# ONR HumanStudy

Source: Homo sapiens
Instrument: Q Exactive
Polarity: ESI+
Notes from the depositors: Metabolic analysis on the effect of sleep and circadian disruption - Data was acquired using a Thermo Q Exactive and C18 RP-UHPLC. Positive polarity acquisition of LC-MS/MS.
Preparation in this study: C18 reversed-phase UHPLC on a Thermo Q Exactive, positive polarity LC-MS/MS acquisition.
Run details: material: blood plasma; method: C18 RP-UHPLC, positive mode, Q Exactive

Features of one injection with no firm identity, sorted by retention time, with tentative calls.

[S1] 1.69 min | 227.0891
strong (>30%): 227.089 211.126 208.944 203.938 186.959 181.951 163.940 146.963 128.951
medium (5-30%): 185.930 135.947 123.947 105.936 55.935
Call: Likely inorganic or metal-containing ion.

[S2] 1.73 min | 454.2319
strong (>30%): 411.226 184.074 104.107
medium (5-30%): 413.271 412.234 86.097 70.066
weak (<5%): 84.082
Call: Ranked ion formulas (unconfirmed): C25H32N3O5+ (score 0.09, explains 87%). Precursor loses HNCO to 411.226. Small ions: 104.107 C5H14NO+, 86.097 C5H12N+, 70.066 C4H8N+. Often a marker: 104.107 (choline); isomers are possible.

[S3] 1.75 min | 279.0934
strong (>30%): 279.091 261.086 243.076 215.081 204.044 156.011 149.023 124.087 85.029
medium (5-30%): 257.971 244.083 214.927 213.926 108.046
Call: Unassigned.
